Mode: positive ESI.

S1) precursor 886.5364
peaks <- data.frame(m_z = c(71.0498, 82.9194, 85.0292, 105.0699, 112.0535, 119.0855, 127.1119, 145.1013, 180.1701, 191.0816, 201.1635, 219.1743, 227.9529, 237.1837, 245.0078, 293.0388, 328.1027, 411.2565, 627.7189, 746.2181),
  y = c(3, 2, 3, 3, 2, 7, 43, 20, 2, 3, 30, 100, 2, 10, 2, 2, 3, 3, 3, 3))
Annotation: Fragments with one fitting formula: 145.1013 C11H13+, 127.1119 C8H15O+, 119.0855 C9H11+. Formula: undetermined. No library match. Eluted at 255 s.

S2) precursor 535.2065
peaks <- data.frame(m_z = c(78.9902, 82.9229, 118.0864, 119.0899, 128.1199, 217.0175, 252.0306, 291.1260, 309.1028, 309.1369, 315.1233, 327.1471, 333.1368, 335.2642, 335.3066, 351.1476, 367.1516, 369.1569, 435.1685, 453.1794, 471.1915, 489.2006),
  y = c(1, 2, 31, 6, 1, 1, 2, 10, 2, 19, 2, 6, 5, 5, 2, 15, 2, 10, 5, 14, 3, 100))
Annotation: Mass differences fit CH2O2 to 489.2006. Fragments with one fitting formula: 118.0864 C5H12NO2+. Formula: undetermined. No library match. Eluted at 214 s.

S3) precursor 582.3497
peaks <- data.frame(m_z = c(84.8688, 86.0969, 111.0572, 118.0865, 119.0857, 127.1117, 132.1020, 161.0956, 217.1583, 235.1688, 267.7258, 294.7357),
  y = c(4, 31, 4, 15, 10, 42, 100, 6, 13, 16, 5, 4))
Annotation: Fragments with one fitting formula: 132.1020 C6H14NO2+, 127.1117 C8H15O+, 119.0857 C9H11+, 118.0865 C5H12NO2+, 86.0969 C5H12N+. Possible markers: 86.0969 (leucine or isoleucine immonium). Ranked ion formulas (unconfirmed): C38H49NO2P+ (81% of fragment height); C27H52NO12+ (77% of fragment height). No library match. Eluted at 116 s.

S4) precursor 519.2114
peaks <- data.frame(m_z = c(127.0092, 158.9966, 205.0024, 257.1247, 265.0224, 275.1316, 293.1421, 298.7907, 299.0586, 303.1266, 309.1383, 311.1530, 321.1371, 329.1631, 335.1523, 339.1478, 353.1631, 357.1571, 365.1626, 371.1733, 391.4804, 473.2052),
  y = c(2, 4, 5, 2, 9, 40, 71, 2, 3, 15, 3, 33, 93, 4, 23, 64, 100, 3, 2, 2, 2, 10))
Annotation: Mass differences fit C6H12O6 to 339.1478. Ranked ion formulas (unconfirmed): C21H35N4O9S+ (93% of fragment height). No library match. Eluted at 206 s.

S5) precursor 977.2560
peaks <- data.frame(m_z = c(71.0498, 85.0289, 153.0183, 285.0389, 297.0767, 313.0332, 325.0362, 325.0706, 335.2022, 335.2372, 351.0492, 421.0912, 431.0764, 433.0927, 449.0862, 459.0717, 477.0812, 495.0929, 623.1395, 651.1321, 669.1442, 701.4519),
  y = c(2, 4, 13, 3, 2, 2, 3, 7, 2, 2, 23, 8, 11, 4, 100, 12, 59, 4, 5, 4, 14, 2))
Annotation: Ion formula probably C44H49O25+. Eluted at 257 s.
Peak assignments: 669.1442 C32H29O16+ | 623.1395 C31H27O14+ | 477.0812 C25H17O10+ | 459.0717 C25H15O9+ | 449.0862 C24H17O9+ | 431.0764 C24H15O8+ | 421.0912 C23H17O8+ | 351.0492 C19H11O7+ | 325.0706 C18H13O6+ | 153.0183 C7H5O4+

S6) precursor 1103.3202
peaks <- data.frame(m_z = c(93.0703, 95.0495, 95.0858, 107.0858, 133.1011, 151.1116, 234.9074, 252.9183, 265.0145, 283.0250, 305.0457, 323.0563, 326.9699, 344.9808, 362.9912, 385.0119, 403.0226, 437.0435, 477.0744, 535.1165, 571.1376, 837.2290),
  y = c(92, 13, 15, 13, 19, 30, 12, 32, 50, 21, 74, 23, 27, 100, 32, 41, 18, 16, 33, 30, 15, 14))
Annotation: Fragments with one fitting formula: 151.1116 C10H15O+, 133.1011 C10H13+, 107.0858 C8H11+, 95.0858 C7H11+, 95.0495 C6H7O+, 93.0703 C7H9+. Formula: undetermined. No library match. Eluted at 228 s.

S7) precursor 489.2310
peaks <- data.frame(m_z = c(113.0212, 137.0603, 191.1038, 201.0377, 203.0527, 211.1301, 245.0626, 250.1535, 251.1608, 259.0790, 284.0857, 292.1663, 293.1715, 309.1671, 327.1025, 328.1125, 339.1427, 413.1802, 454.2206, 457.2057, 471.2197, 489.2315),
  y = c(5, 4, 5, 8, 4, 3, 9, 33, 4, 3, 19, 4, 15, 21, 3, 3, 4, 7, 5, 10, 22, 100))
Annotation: Likely formula C21H38O11 ([M+Na]+, ion C21H38NaO11+). A better scan would help confirm this. Eluted at 231 s.
Peak assignments: 489.2315 C21H38NaO11+ (precursor) | 471.2197 C21H36NaO10+ | 457.2057 C20H34NaO10+ | 339.1427 C15H24NaO7+ | 309.1671 C15H26NaO5+ | 259.0790 C9H16NaO7+ | 245.0626 C8H14NaO7+ | 211.1301 C10H20NaO3+ | 203.0527 C6H12NaO6+ | 201.0377 C6H10NaO6+ | 191.1038 C10H16NaO2+ | 137.0603 C8H9O2+ | 113.0212 C3H6NaO3+

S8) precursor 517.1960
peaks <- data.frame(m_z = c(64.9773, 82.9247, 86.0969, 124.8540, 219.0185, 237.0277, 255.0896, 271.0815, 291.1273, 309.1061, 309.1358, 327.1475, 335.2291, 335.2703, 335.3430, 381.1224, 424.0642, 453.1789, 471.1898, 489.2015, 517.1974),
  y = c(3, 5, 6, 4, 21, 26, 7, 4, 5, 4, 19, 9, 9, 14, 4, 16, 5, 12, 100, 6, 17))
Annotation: Fragments with one fitting formula: 86.0969 C5H12N+. Ranked ion formulas (unconfirmed): C21H33N4O9S+ (78% of fragment height). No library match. Eluted at 223 s.

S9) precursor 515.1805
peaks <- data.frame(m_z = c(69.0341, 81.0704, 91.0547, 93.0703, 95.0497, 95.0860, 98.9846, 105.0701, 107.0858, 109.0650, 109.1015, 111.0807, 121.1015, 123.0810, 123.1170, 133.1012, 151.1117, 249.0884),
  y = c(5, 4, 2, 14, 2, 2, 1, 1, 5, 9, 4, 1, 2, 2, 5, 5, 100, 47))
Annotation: Fragments with one fitting formula: 151.1117 C10H15O+, 109.0650 C7H9O+, 93.0703 C7H9+. Ranked ion formulas (unconfirmed): C20H37O11P2+ (95% of fragment height); C25H33NaO8P+ (95% of fragment height). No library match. Eluted at 235 s.

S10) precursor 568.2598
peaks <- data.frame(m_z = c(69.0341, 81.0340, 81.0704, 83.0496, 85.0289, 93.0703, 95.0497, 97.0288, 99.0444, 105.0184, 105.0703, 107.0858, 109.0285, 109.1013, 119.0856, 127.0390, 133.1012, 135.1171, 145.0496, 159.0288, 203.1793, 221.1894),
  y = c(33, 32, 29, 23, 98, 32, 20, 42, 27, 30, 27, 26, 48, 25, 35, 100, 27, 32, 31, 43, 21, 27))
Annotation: Likely formula C24H38O14 ([M+NH4]+, ion C24H42NO14+). Eluted at 279 s.
Peak assignments: 221.1894 C15H25O+ | 203.1793 C15H23+ | 159.0288 C6H7O5+ | 145.0496 C6H9O4+ | 135.1171 C10H15+ | 133.1012 C10H13+ | 127.0390 C6H7O3+ | 119.0856 C9H11+ | 109.1013 C8H13+ | 109.0285 C6H5O2+ | 107.0858 C8H11+ | 105.0703 C8H9+ | 105.0184 C3H5O4+ | 99.0444 C5H7O2+ | 97.0288 C5H5O2+ | 95.0497 C6H7O+ | 93.0703 C7H9+ | 85.0289 C4H5O2+ | 83.0496 C5H7O+ | 81.0704 C6H9+ | 81.0340 C5H5O+ | 69.0341 C4H5O+

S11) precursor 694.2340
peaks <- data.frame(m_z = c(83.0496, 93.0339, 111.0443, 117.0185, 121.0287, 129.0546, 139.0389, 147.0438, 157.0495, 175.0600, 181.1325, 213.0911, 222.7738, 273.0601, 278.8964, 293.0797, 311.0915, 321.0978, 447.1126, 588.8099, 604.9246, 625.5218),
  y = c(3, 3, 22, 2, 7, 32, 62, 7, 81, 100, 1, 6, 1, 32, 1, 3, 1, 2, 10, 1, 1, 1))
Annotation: Likely formula C32H36O16 ([M+NH4]+, ion C32H40NO16+). Eluted at 238 s.
Peak assignments: 447.1126 C18H23O13+ | 273.0601 C11H13O8+ | 213.0911 C14H13O2+ | 175.0600 C7H11O5+ | 157.0495 C7H9O4+ | 147.0438 C9H7O2+ | 139.0389 C7H7O3+ | 129.0546 C6H9O3+ | 121.0287 C7H5O2+ | 111.0443 C6H7O2+

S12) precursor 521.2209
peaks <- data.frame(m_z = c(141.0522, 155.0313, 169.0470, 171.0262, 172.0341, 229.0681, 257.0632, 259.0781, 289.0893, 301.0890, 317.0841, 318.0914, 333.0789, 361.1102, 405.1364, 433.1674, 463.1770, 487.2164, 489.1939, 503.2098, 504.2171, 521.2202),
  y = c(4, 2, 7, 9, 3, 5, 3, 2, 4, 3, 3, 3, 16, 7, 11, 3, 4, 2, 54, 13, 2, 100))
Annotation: Ranked ion formulas (unconfirmed): C21H38NaO13+ (92% of fragment height). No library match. Eluted at 218 s.

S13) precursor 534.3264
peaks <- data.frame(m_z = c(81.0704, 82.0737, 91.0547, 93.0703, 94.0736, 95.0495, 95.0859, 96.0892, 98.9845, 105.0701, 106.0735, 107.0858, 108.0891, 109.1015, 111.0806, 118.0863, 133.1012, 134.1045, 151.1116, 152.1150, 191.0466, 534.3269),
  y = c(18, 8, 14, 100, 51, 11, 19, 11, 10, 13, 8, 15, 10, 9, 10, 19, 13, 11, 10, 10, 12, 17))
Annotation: Likely formula C26H44O10 ([M+NH4]+, ion C26H48NO10+). A better scan would help confirm this. Eluted at 239 s.
Peak assignments: 534.3269 C26H48NO10+ (precursor) | 151.1116 C10H15O+ | 133.1012 C10H13+ | 111.0806 C7H11O+ | 109.1015 C8H13+ | 107.0858 C8H11+ | 105.0701 C8H9+ | 95.0859 C7H11+ | 95.0495 C6H7O+ | 93.0703 C7H9+ | 91.0547 C7H7+ | 81.0704 C6H9+

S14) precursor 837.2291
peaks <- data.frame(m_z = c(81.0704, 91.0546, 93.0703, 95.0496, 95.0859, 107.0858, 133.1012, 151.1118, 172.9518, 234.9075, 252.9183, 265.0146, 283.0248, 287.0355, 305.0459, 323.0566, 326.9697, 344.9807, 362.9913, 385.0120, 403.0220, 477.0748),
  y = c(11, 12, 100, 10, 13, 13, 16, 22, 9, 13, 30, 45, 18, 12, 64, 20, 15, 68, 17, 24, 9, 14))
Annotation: Composition C34H45O24+; not identified further. A better scan would help confirm this. Eluted at 229 s.

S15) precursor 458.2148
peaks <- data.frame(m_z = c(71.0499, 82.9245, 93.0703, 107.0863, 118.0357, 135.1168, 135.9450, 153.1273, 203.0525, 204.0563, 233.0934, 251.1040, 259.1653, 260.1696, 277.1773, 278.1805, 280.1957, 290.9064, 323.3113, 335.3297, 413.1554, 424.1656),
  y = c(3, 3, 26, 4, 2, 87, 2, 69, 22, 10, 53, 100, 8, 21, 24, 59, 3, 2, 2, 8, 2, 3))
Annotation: Ion formula probably C23H33NNaO7+. Another ion of the same compound would help confirm this. Eluted at 205 s.
Peak assignments: 277.1773 C15H26NaO3+ | 251.1040 C15H16NaO2+ | 233.0934 C15H14NaO+ | 203.0525 C6H12NaO6+ | 153.1273 C10H17O+ | 135.1168 C10H15+ | 107.0863 C8H11+ | 93.0703 C7H9+

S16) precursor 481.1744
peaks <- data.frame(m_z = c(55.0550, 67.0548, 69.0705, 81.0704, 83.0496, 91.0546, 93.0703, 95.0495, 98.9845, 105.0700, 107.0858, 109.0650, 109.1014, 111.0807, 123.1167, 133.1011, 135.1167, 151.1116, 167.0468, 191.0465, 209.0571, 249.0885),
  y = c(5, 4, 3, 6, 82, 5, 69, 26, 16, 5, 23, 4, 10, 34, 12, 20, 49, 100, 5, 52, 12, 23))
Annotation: Fragments with one fitting formula: 151.1116 C10H15O+, 135.1167 C10H15+, 133.1011 C10H13+, 123.1167 C9H15+, 111.0807 C7H11O+, 109.1014 C8H13+, 107.0858 C8H11+, 105.0700 C8H9+, 95.0495 C6H7O+, 93.0703 C7H9+, 91.0546 C7H7+, 83.0496 C5H7O+, 81.0704 C6H9+. Formula: undetermined. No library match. Eluted at 228 s.

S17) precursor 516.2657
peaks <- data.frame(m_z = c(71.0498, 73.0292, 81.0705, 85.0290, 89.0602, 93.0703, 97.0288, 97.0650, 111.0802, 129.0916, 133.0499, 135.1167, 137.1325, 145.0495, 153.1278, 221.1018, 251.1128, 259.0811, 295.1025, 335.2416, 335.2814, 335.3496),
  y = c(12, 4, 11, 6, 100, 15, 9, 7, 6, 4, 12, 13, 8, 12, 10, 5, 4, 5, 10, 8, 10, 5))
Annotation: Fragments with one fitting formula: 153.1278 C10H17O+, 145.0495 C6H9O4+, 137.1325 C10H17+, 135.1167 C10H15+, 133.0499 C5H9O4+, 111.0802 C7H11O+, 97.0650 C6H9O+, 97.0288 C5H5O2+, 93.0703 C7H9+, 89.0602 C4H9O2+, 85.0290 C4H5O2+. Possible markers: 89.0602 (polyethylene glycol unit). Formula: undetermined. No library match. Eluted at 217 s.

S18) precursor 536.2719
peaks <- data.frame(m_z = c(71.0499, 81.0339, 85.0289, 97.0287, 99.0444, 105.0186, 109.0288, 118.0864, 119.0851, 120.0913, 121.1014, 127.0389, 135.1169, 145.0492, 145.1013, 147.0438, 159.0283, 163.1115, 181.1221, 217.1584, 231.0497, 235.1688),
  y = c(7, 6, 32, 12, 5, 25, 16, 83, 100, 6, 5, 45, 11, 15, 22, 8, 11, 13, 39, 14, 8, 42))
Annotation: Fragments with one fitting formula: 163.1115 C11H15O+, 145.1013 C11H13+, 135.1169 C10H15+, 127.0389 C6H7O3+, 121.1014 C9H13+, 118.0864 C5H12NO2+, 109.0288 C6H5O2+, 105.0186 C3H5O4+, 97.0287 C5H5O2+, 85.0289 C4H5O2+, 81.0339 C5H5O+. Formula: undetermined. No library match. Eluted at 246 s.

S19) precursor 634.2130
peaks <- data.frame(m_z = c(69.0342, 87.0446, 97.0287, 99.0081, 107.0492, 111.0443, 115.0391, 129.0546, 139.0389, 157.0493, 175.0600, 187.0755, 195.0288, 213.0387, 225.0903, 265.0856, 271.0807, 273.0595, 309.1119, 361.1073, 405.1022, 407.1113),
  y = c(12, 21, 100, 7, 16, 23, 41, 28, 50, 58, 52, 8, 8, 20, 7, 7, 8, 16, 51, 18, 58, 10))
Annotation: Likely formula C30H32O14 ([M+NH4]+, ion C30H36NO14+). Eluted at 280 s.
Peak assignments: 405.1022 C16H21O12+ | 361.1073 C22H17O5+ | 309.1119 C19H17O4+ | 271.0807 C12H15O7+ | 265.0856 C17H13O3+ | 225.0903 C15H13O2+ | 213.0387 C9H9O6+ | 195.0288 C9H7O5+ | 187.0755 C12H11O2+ | 175.0600 C7H11O5+ | 157.0493 C7H9O4+ | 139.0389 C7H7O3+ | 129.0546 C6H9O3+ | 115.0391 C5H7O3+ | 111.0443 C6H7O2+ | 107.0492 C7H7O+ | 99.0081 C4H3O3+ | 97.0287 C5H5O2+ | 87.0446 C4H7O2+ | 69.0342 C4H5O+

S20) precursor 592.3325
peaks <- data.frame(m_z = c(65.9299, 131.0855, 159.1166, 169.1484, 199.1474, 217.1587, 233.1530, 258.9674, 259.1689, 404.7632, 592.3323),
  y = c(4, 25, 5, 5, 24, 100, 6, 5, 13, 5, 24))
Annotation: Ion formula probably C28H50NO12+. Eluted at 264 s.
Peak assignments: 592.3323 C28H50NO12+ (precursor) | 259.1689 C17H23O2+ | 233.1530 C15H21O2+ | 217.1587 C15H21O+ | 199.1474 C15H19+ | 159.1166 C12H15+ | 131.0855 C10H11+

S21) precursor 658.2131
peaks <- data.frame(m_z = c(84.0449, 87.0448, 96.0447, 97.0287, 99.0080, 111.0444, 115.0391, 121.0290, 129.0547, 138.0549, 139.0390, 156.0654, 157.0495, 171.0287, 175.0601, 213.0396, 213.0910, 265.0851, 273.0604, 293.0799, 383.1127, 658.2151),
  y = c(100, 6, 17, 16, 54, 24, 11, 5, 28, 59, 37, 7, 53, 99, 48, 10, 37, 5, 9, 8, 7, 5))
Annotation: Ranked ion formulas (unconfirmed): C32H36NO14+ (93% of fragment height). Assuming C32H36NO14+: peaks explained: 383.1127 C21H19O7+, 273.0604 C11H13O8+, 213.0910 C14H13O2+, 213.0396 C9H9O6+, 175.0601 C7H11O5+, 171.0287 C7H7O5+, 157.0495 C7H9O4+, 156.0654 C7H10NO3+, 139.0390 C7H7O3+, 129.0547 C6H9O3+, 121.0290 C7H5O2+, 115.0391 C5H7O3+, 111.0444 C6H7O2+, 99.0080 C4H3O3+, 97.0287 C5H5O2+, 87.0448 C4H7O2+. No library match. Eluted at 281 s.

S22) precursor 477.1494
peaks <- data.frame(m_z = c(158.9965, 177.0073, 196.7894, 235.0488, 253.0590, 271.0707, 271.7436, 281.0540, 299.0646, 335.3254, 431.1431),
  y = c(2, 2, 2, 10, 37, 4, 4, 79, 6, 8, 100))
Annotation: Ranked ion formulas (unconfirmed): C23H26FN2O6S+ (85% of fragment height). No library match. Eluted at 113 s.

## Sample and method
Sample origin: Paeonia
Acquired on: Orbitrap Fusion
Setting: botanical garden, adult live plants
Material: leaf
Project: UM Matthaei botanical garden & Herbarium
